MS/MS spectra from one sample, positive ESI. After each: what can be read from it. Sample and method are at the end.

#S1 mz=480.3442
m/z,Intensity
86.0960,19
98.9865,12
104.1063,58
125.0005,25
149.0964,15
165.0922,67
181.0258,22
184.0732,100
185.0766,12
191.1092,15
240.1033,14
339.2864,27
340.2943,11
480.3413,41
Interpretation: C24H51NO6P+; most likely C24H50NO6P as [M+H]+. No structure assigned. Retention time: 3.8 min.
Peaks:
- 86.0960 C5H12N+
- 104.1063 C5H14NO+
- 125.0005 C2H6O4P+
- 149.0964 C10H13O+
- 165.0922 C10H13O2+
- 181.0258 C5H10O5P+
- 184.0732 C5H15NO4P+
- 480.3413 C24H51NO6P+ precursor

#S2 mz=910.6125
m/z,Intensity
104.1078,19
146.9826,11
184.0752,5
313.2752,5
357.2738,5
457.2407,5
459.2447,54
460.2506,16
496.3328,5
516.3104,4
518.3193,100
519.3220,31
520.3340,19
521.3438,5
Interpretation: Tentative composition C48H90NNaO11P+. Another ion of the same compound would help confirm this. Retention time: 3.5 min.
Peaks:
- 104.1078 C5H14NO+
- 146.9826 C2H5NaO4P+
- 184.0752 C12H10NO+
- 313.2752 C19H37O3+
- 516.3104 C26H47NO7P+
- 518.3193 C24H50NNaO7P+
- 521.3438 C28H50NaO7+

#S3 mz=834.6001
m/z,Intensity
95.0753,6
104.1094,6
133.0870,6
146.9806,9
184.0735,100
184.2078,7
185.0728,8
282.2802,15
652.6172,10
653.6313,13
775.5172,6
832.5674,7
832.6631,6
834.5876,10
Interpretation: C48H85NO8P+; most likely C48H84NO8P as [M+H]+. No structure assigned. Likely class: Glycerophospholipids. Retention time: 6.9 min.
Peaks:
- 184.0735 C5H15NO4P+
- 282.2802 C18H36NO+

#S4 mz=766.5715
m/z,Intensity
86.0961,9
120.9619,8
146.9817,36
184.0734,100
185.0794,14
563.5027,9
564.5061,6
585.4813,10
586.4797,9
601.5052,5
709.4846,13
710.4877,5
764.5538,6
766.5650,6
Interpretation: Tentative composition C44H81NO7P+. Retention time: 6.6 min.
Peaks:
- 86.0961 C5H12N+
- 184.0734 C5H15NO4P+
- 563.5027 C36H67O4+

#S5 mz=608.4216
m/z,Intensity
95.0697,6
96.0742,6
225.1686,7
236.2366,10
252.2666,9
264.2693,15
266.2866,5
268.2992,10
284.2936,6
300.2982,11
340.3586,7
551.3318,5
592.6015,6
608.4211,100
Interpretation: Tentative composition C36H60NNaO3P+. Another ion of the same compound would help confirm this. Retention time: 7.3 min.

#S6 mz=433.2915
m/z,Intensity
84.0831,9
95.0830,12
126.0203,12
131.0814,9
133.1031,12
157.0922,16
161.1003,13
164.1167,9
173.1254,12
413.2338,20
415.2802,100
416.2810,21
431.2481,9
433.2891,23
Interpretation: Tentative composition C24H42NaO5+. Retention time: 3.4 min.
Peaks:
- 415.2802 C24H40NaO4+ (H2O lost)
- 433.2891 C24H42NaO5+ precursor

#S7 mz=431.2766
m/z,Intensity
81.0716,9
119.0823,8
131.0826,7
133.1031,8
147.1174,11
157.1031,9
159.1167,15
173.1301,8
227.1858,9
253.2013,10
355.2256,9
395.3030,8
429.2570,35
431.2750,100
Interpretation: Tentative composition C24H40NaO5+. This scan alone may not settle the call. Retention time: 2.6 min.

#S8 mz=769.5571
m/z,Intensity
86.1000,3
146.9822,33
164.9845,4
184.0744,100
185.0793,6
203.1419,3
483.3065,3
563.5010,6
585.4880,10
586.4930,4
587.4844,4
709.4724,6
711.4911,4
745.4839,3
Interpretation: Tentative composition C43H79NO8P+. Retention time: 6.6 min.

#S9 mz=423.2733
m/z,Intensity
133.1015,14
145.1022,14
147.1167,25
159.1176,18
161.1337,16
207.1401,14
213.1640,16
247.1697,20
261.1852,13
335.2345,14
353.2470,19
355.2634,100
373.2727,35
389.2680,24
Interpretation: The ion is C24H39O6+. Retention time: 2.6 min.

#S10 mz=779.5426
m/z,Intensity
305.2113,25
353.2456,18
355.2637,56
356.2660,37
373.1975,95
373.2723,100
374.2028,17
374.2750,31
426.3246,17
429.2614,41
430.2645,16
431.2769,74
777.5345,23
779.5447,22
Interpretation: Tentative composition C46H76NaO8+. Retention time: 2.7 min.
Peaks:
- 305.2113 C19H29O3+
- 353.2456 C22H34NaO2+
- 355.2637 C24H35O2+
- 431.2769 C24H40NaO5+
- 779.5447 C46H76NaO8+ precursor

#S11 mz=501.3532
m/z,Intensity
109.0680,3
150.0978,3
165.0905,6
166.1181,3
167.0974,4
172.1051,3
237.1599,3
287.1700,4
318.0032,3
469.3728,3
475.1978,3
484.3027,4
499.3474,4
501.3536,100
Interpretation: The ion is C29H50NaO5+. Another ion of the same compound would help confirm this. Retention time: 4.6 min.

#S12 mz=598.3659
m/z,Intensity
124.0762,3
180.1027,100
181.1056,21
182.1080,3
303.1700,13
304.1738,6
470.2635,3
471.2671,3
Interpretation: Candidate ion formulas, none certain: C28H53N3NaO9+ 0.12. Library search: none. Retention time: 2.8 min.

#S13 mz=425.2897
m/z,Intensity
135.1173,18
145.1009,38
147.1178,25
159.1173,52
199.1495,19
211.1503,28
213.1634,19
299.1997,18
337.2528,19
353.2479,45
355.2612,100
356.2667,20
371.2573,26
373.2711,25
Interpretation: C24H41O6+; most likely C24H40O6 as [M+H]+. No structure assigned. Likely class: Steroids and steroid derivatives. Retention time: 2.4 min.
Peaks:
- 135.1173 C10H15+
- 145.1009 C11H13+
- 147.1178 C11H15+
- 159.1173 C12H15+
- 199.1495 C15H19+
- 213.1634 C16H21+
- 353.2479 C24H33O2+ (H8O4 lost)
- 371.2573 C24H35O3+ (3 H2O lost)

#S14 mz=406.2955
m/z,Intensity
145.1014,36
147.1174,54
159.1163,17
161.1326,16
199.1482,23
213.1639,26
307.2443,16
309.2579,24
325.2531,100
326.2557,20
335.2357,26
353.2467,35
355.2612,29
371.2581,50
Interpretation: C24H40NO4+; most likely C24H36O4 as [M+NH4]+. No structure assigned. Retention time: 3.0 min.
Peaks:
- 145.1014 C11H13+
- 147.1174 C11H15+
- 159.1163 C12H15+
- 161.1326 C12H17+
- 199.1482 C15H19+
- 213.1639 C16H21+
- 307.2443 C23H31+ (CH9NO4 lost)
- 309.2579 C23H33+ (CH7NO4 lost)
- 325.2531 C23H33O+ (CH7NO3 lost)
- 335.2357 C24H31O+ (H9NO3 lost)
- 353.2467 C24H33O2+ (2 H2O + NH3 lost)
- 371.2581 C24H35O3+ (H2O + NH3 lost)
Possible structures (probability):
- 3,12-Diketocholanic acid, CC(CCC(=O)O)C1CCC2C3CCC4CC(=O)CCC4(C)C3CC(=O)C12C as [M+NH4]+ (49%)
- CC(CCC(N)=O)C1CCC2C3C(O)CC4CC(O)CCC4(C)C3CC(=O)C12C as [M+H]+ (4%)
- 7,12-Dioxo-5beta-cholan-24-oic acid, CC(CCC(=O)O)C1CCC2C3C(=O)CC4CCCCC4(C)C3CC(=O)C12C as [M+NH4]+ (3%)
- not listed (44%)

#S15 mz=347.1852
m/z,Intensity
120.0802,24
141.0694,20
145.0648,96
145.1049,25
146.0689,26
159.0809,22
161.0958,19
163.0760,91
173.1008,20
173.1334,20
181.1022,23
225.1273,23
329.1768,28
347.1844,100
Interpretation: Losses from the precursor: H2O to 329.1768. Low-mass fragments fit 173.1334 C13H17+, 141.0694 C11H9+, 120.0802 C8H10N+. Formula: undetermined. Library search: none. Retention time: 2.0 min.

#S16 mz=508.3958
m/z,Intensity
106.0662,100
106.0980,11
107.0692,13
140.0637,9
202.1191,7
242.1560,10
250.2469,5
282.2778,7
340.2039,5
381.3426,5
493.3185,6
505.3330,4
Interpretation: Low-mass fragments fit 106.0980 C3H12N3O+, 106.0662 C7H8N+. Formula: undetermined. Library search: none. Retention time: 6.8 min.

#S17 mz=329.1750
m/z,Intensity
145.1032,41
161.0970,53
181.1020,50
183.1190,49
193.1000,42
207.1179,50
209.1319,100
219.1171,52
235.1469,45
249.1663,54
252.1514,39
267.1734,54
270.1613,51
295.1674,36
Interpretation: The ion is C20H25O4+. This scan alone may not settle the call. Retention time: 2.0 min.
Peaks:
- 161.0970 C11H13O+
- 181.1020 C14H13+
- 207.1179 C16H15+
- 209.1319 C16H17+
- 219.1171 C17H15+
- 252.1514 C18H20O+•
- 267.1734 C19H23O+ (CH2O3 lost)
- 270.1613 C18H22O2+•

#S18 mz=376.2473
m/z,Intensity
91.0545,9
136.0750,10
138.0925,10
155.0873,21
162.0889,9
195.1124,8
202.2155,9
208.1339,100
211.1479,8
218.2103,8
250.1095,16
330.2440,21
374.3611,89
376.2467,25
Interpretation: Losses from the precursor: CH2O2 to 330.2440. Low-mass fragments fit 138.0925 C8H12NO+, 91.0545 C7H7+. Formula: undetermined. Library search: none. Retention time: 2.2 min.

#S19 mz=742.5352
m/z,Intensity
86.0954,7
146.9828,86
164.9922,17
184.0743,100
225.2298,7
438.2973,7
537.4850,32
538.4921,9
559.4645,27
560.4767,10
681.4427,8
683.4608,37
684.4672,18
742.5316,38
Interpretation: Tentative composition C39H78NNaO8P+. Retention time: 5.7 min.
Peaks:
- 146.9828 C2H5NaO4P+
- 164.9922 C2H7NaO5P+
- 438.2973 C21H45NO6P+
- 683.4608 C36H69NaO8P+ (C3H9N lost)
- 742.5316 C39H78NNaO8P+ precursor

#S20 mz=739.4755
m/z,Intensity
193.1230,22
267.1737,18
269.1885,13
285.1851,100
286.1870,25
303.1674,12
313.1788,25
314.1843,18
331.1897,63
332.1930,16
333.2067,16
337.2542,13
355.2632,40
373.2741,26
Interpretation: Formula: undetermined. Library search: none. Retention time: 2.6 min.

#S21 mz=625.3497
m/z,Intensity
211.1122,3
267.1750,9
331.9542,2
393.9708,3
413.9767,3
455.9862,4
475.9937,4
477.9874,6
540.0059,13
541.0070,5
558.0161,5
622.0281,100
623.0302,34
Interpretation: Tentative composition C40H49O6+. This scan alone may not settle the call. Much of the strong signal is not assigned to this ion. Retention time: 2.2 min.

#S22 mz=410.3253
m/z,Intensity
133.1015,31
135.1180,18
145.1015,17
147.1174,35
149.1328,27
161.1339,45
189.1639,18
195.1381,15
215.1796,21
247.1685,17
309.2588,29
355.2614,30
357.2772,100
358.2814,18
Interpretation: Likely Deoxycholic acid, CC(CCC(=O)O)C1CCC2C3CCC4CC(O)CCC4(C)C3CC(O)C12C or a close isomer (C24H40O4, [M+NH4]+). Retention time: 3.1 min.
Peaks:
- 133.1015 C10H13+
- 135.1180 C10H15+
- 145.1015 C11H13+
- 147.1174 C11H15+
- 149.1328 C11H17+
- 189.1639 C14H21+
- 195.1381 C12H19O2+
- 215.1796 C16H23+
- 309.2588 C23H33+
- 357.2772 C24H37O2+ (2 H2O + NH3 lost)
Possible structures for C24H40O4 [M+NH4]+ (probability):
- Deoxycholic acid, CC(CCC(=O)O)C1CCC2C3CCC4CC(O)CCC4(C)C3CC(O)C12C (38%)
- Hyodeoxycholic acid, CC(CCC(=O)O)C1CCC2C3CC(O)C4CC(O)CCC4(C)C3CCC12C (8%)
- ChenoDeoxyCholic acid, CC(CCC(=O)O)C1CCC2C3C(O)CC4CC(O)CCC4(C)C3CCC12C (8%)
- CC(CCC(=O)O)C1CCC2C3CCC4CC(O)CCC4(C)C3C(O)CC12C (4%)
- 11beta,12beta-Dihydroxy-5beta-cholan-24-oic Acid, CC(CCC(=O)O)C1CCC2C3CCC4CCCCC4(C)C3C(O)C(O)C12C (4%)
- not listed (38%)

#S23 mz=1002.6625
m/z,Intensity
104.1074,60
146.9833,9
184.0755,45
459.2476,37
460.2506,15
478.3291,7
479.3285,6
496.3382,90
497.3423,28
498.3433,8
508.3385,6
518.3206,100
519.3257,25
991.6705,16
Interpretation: Low-mass fragments fit 104.1074 C5H14NO+. Formula: undetermined. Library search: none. Retention time: 3.6 min.

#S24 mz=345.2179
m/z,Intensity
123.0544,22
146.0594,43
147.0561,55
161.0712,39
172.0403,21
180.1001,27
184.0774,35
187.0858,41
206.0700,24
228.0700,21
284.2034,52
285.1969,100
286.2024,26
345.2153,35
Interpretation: C20H29N2O3+; most likely C20H28N2O3 as [M+H]+. No structure assigned. This scan alone may not settle the call. Retention time: 2.8 min.
Peaks:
- 146.0594 C9H8NO+
- 147.0561 C8H7N2O+
- 161.0712 C9H9N2O+
- 172.0403 C10H6NO2+
- 187.0858 C11H11N2O+
- 206.0700 C10H10N2O3+•
- 285.1969 C18H25N2O+ (C2H4O2 lost)
- 345.2153 C20H29N2O3+ precursor

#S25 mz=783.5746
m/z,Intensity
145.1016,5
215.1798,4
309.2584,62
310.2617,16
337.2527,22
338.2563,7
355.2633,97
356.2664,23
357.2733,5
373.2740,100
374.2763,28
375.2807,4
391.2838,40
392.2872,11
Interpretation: Tentatively CC(CCC(=O)O)C1CCC2C3C(O)CC4CC(OC(=O)CCC(C)C5CCC6C7C(O)CC8CC(O)CCC8(C)C7CC(O)C56C)CCC4(C)C3CCC12C or a related isomer (C48H78O8, [M+H]+). This scan alone may not settle the call. Retention time: 2.9 min.
Peaks:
- 145.1016 C11H13+
- 309.2584 C23H33+
- 337.2527 C24H33O+
- 355.2633 C24H35O2+
- 373.2740 C24H37O3+
- 391.2838 C24H39O4+
Possible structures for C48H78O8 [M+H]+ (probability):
- CC(CCC(=O)O)C1CCC2C3C(O)CC4CC(OC(=O)CCC(C)C5CCC6C7C(O)CC8CC(O)CCC8(C)C7CC(O)C56C)CCC4(C)C3CCC12C (27%)
- CC(CCC(=O)OC1CCC2(C)C(C1)CC(O)C1C2CC(O)C2(C)C(C(C)CCC(=O)O)CCC12)C1CCC2C3CCC4CC(O)CCC4(C)C3CC(O)C12C (7%)
- CC(CCC(=O)OC1CCC2(C)C(C1)CC(O)C1C2CC(O)C2(C)C(C(C)CCC(=O)O)CCC12)C1CCC2C3C(O)CC4CC(O)CCC4(C)C3CCC12C (5%)
- not listed (61%)

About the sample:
Organism: Mus musculus
Instrument: impact
Material: feces
Genotype: ApoE knockout
Data set: ApoE-Knockout Mice Hypoxia Antibiotics
